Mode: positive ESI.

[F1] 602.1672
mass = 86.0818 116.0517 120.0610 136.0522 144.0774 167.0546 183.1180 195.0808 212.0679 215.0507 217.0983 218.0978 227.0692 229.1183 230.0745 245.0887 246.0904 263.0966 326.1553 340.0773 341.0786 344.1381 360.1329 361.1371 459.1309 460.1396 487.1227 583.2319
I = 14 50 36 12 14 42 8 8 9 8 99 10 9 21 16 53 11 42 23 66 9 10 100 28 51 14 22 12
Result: Candidate ion formulas, none certain: C27H33NNaO11S+ (94% of fragment height). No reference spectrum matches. It comes off at 2.8 min.

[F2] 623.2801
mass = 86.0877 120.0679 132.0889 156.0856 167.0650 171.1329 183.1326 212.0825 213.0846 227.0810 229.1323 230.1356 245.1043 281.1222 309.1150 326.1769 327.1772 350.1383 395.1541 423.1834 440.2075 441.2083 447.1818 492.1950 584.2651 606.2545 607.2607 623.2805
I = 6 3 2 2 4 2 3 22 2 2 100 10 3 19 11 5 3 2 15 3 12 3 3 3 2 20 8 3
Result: Neutral losses: NH3 to 606.2545. Candidate ion formulas, none certain: C30H43N2O12+ (88% of fragment height). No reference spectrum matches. It comes off at 2.9 min.

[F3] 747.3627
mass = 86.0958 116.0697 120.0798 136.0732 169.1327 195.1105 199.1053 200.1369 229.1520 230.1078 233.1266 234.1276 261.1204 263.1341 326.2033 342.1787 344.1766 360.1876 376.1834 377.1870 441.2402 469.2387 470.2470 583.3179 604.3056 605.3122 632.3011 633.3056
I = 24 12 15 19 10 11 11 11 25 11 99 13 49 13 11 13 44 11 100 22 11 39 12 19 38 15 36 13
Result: Small ions: 120.0798 C8H10N+, 116.0697 C5H10NO2+, 86.0958 C5H12N+. Commonly read as 86.0958 (leucine or isoleucine immonium), though other structures fit. No formula scored well. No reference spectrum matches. It comes off at 2.9 min.

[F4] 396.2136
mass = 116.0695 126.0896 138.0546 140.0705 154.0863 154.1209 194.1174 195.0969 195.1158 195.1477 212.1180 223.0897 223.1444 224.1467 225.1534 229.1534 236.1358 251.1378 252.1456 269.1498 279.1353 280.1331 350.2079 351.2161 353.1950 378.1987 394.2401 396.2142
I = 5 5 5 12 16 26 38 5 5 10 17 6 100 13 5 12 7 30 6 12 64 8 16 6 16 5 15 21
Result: C19H30N3O6+; most likely C19H29N3O6 as [M+H]+. No structure assigned. (p = 0.73). It comes off at 3.0 min.
Peaks: m/z 116.0695 C5H10NO2+ | m/z 138.0546 C7H8NO2+ | m/z 140.0705 C7H10NO2+ | m/z 154.0863 C8H12NO2+ | m/z 194.1174 C11H16NO2+ | m/z 195.0969 C6H15N2O5+ | m/z 195.1158 C15H15+ | m/z 195.1477 C11H19N2O+ | m/z 212.1180 C13H14N3+ | m/z 223.1444 C12H19N2O2+ | m/z 229.1534 C11H21N2O3+ | m/z 251.1378 C13H19N2O3+ | m/z 269.1498 C13H21N2O4+ | m/z 279.1353 C17H17N3O+• | m/z 280.1331 C18H18NO2+ | m/z 350.2079 C18H28N3O4+ | m/z 396.2142 C19H30N3O6+ precursor

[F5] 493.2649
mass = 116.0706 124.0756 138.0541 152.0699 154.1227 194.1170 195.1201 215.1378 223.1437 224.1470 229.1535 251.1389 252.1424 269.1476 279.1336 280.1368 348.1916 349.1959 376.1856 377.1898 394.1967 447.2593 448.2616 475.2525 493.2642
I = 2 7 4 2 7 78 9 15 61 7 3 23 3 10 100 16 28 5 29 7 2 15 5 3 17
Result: C24H37N4O7+; most likely C24H36N4O7 as [M+H]+. No structure assigned. (p = 0.87). It comes off at 3.0 min.
Peaks: m/z 124.0756 C7H10NO+ | m/z 138.0541 C7H8NO2+ | m/z 154.1227 C9H16NO+ | m/z 194.1170 C11H16NO2+ | m/z 215.1378 C10H19N2O3+ | m/z 223.1437 C12H19N2O2+ | m/z 251.1389 C13H19N2O3+ | m/z 269.1476 C13H21N2O4+ | m/z 279.1336 C14H19N2O4+ | m/z 348.1916 C18H26N3O4+ | m/z 376.1856 C19H26N3O5+ | m/z 447.2593 C23H35N4O5+ | m/z 493.2642 C24H37N4O7+ precursor

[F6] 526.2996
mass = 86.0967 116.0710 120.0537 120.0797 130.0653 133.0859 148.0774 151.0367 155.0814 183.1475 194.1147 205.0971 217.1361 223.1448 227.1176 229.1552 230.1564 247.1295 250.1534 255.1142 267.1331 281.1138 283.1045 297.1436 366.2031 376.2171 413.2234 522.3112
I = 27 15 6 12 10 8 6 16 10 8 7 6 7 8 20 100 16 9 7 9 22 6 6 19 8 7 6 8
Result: Small ions: 133.0859 C6H13O3+, 130.0653 C9H8N+, 116.0710 C5H10NO2+, 86.0967 C5H12N+. Commonly read as 86.0967 (leucine or isoleucine immonium), though other structures fit. No formula scored well. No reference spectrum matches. It comes off at 3.0 min.

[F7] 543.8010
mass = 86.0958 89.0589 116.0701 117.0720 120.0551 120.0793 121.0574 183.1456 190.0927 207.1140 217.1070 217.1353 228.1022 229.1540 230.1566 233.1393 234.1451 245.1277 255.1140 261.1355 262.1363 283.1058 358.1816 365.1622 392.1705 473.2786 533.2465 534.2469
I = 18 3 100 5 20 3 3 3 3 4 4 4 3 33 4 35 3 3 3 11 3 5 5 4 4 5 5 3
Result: Small ions: 116.0701 C5H10NO2+, 86.0958 C5H12N+. Commonly read as 86.0958 (leucine or isoleucine immonium), though other structures fit. No formula scored well. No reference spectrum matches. It comes off at 3.1 min.

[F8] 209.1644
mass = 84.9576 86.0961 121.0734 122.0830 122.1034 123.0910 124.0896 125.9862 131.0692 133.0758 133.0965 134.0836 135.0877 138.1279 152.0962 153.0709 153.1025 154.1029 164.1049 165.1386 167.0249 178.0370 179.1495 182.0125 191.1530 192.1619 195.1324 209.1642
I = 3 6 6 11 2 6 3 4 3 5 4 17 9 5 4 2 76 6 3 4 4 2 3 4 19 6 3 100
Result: C12H21N2O+; most likely C12H20N2O as [M+H]+. No structure assigned. (p = 0.82). It comes off at 3.1 min.
Peaks: m/z 86.0961 C5H12N+ | m/z 122.0830 C7H10N2+• | m/z 123.0910 C7H11N2+ | m/z 134.0836 C8H10N2+• | m/z 138.1279 C9H16N+ | m/z 153.1025 C8H13N2O+ | m/z 165.1386 C10H17N2+ | m/z 191.1530 C12H19N2+ | m/z 209.1642 C12H21N2O+ precursor

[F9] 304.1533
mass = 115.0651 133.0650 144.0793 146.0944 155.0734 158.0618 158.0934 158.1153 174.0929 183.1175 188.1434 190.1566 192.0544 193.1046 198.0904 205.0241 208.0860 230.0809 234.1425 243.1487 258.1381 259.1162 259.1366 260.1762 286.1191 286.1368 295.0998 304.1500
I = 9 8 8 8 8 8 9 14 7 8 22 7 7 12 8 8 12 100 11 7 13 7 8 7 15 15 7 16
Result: Best ion formula, uncertain: C17H22NO4+. (p = 0.87). It comes off at 3.1 min.
Candidates for C17H21NO4 [M+H]+, with the chance of each: Hydromorphinol, CN1CCC23c4c5ccc(O)c4OC2C(O)CCC3(O)C1C5 (32%) | Cc1ccc2c(c1)C(O)(C1COC(C)(C)CC1=O)C(=O)N2C (4%) | not listed (64%)
Peaks: m/z 133.0650 C9H9O+ | m/z 183.1175 C14H15+ | m/z 188.1434 C13H18N+ | m/z 198.0904 C13H12NO+ | m/z 230.0809 C13H12NO3+ | m/z 286.1191 C17H18O4+• | m/z 304.1500 C17H22NO4+ precursor

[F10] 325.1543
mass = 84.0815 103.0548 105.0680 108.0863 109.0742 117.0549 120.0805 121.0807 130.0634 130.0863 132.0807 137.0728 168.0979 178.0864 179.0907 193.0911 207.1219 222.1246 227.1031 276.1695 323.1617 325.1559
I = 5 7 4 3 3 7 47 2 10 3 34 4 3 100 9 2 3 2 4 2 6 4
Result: C19H21N2O3+; most likely C19H20N2O3 as [M+H]+. No structure assigned. (p = 0.88). It comes off at 3.1 min.
Candidates for C19H20N2O3 [M+H]+, with the chance of each: NC(Cc1ccccc1)C(=O)N1Cc2ccccc2CC1C(=O)O (48%) | O=C(O)C(Cc1ccccc1)NC(=O)C1Cc2ccccc2CN1 (14%) | not listed (38%)
Peaks: m/z 84.0815 C5H10N+ | m/z 103.0548 C8H7+ | m/z 117.0549 C5H9O3+ | m/z 120.0805 C8H10N+ | m/z 132.0807 C9H10N+ | m/z 178.0864 C10H12NO2+ | m/z 325.1559 C19H21N2O3+ precursor

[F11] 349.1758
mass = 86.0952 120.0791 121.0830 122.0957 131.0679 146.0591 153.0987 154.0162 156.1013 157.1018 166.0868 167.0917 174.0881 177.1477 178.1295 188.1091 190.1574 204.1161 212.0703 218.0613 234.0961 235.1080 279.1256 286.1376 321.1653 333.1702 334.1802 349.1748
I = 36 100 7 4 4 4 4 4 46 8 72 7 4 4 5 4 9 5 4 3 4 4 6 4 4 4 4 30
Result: C18H25N2O5+; most likely C18H24N2O5 as [M+H]+. No structure assigned. (p = 0.84). It comes off at 3.1 min.
Peaks: m/z 86.0952 C5H12N+ | m/z 156.1013 C8H14NO2+ | m/z 166.0868 C9H12NO2+ | m/z 190.1574 C13H20N+ | m/z 349.1748 C18H25N2O5+ precursor

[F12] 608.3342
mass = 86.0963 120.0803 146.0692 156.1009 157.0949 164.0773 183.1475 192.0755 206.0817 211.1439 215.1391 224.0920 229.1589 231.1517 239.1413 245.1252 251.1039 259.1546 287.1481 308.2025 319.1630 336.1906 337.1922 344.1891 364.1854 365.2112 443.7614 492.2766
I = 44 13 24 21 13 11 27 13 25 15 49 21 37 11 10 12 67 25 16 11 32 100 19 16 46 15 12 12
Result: Small ions: 120.0803 C8H10N+, 86.0963 C5H12N+. Commonly read as 86.0963 (leucine or isoleucine immonium), though other structures fit. No formula scored well. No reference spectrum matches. It comes off at 3.1 min.

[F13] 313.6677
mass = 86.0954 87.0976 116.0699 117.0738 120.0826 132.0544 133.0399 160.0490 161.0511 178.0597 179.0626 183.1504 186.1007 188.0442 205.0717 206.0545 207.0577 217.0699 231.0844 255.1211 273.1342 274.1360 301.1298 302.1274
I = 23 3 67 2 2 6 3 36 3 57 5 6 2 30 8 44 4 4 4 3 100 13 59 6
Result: Small ions: 86.0954 C5H12N+. Commonly read as 86.0954 (leucine or isoleucine immonium), though other structures fit. No formula scored well. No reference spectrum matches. It comes off at 3.1 min.

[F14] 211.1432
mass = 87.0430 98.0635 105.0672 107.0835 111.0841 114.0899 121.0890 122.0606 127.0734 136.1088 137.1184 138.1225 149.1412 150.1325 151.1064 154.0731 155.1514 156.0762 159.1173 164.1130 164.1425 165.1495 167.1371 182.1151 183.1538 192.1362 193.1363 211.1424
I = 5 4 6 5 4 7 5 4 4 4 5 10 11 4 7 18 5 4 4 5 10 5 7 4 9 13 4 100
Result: Composition C11H19N2O2+; not identified further. This scan alone may not settle the call. It comes off at 3.1 min.

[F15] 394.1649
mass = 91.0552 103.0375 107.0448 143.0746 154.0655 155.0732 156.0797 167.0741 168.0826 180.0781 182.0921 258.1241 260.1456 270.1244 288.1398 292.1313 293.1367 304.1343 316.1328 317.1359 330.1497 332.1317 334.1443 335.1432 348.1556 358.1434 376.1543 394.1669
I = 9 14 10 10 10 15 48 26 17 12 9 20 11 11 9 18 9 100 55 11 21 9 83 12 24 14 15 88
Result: Best ion formula, uncertain: C23H24NO5+. (p = 0.68). It comes off at 3.2 min.
Peaks: m/z 154.0655 C11H8N+ | m/z 155.0732 C11H9N+• | m/z 156.0797 C11H10N+ | m/z 180.0781 C10H12O3+• | m/z 258.1241 C16H18O3+• | m/z 270.1244 C17H18O3+• | m/z 292.1313 C19H18NO2+ | m/z 304.1343 C20H18NO2+ | m/z 316.1328 C21H18NO2+ | m/z 330.1497 C22H20NO2+ | m/z 334.1443 C21H20NO3+ | m/z 358.1434 C23H20NO3+ | m/z 376.1543 C23H22NO4+ | m/z 394.1669 C23H24NO5+ precursor

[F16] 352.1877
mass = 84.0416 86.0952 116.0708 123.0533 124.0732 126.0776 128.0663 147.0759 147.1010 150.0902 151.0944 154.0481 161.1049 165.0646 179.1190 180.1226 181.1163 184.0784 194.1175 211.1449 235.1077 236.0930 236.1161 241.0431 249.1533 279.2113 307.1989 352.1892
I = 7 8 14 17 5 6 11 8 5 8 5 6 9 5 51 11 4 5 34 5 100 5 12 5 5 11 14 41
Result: Small ions: 147.0759 C5H11N2O3+, 116.0708 C5H10NO2+, 86.0952 C5H12N+. No formula scored well. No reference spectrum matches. It comes off at 3.2 min.

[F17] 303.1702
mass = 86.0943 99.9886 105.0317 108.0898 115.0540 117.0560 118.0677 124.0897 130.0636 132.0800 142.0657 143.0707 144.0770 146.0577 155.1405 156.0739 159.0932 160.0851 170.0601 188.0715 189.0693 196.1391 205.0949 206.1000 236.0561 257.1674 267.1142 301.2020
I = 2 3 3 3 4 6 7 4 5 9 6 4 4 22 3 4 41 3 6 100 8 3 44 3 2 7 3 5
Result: Composition C17H23N2O3+; not identified further. This scan alone may not settle the call. It comes off at 3.2 min.

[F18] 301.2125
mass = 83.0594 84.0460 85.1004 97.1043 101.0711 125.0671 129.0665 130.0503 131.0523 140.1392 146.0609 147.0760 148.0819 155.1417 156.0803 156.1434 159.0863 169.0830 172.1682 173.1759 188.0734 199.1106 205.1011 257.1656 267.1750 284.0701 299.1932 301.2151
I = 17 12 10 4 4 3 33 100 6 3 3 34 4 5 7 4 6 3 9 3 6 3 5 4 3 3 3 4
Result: Tentatively Gln-C10:0, CCCCCCCCCC(=O)NC(CCC(N)=O)C(=O)O (C15H28N2O4, [M+H]+). (p = 0.63). It comes off at 3.2 min.
Candidates for C15H28N2O4 [M+H]+, with the chance of each: Gln-C10:0, CCCCCCCCCC(=O)NC(CCC(N)=O)C(=O)O (63%) | 2-amino-5-(decanoylamino)-5-oxopentanoic acid, CCCCCCCCCC(=O)NC(=O)CCC(N)C(=O)O (4%) | not listed (33%)
Peaks: m/z 83.0594 C4H7N2+ | m/z 85.1004 C6H13+ | m/z 101.0711 C4H9N2O+ | m/z 129.0665 C5H9N2O2+ | m/z 130.0503 C5H8NO3+ | m/z 147.0760 C5H11N2O3+ | m/z 155.1417 C10H19O+ | m/z 156.0803 C11H10N+ | m/z 172.1682 C10H22NO+

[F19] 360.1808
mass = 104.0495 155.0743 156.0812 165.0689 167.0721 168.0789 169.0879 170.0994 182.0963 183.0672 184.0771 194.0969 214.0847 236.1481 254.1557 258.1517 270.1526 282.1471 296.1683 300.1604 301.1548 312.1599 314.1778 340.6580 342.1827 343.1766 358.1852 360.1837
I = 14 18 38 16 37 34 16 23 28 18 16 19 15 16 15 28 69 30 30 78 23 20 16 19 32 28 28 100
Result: Neutral losses: C2H4O2 to 300.1604. Small ions: 156.0812 C11H10N+, 104.0495 C7H6N+. No formula scored well. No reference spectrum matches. It comes off at 3.2 min.

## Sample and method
Organism listed for the study: Homo sapiens
Mass spectrometer: maXis
Material: culture supernatant
Extract: SPE, 100% methanol elution
Strain: Streptococcus sanguinis CC94A
Method: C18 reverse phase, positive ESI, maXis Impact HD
Medium: tryptic soy broth
Setting: aerobic
Data set: HMP cultures full set
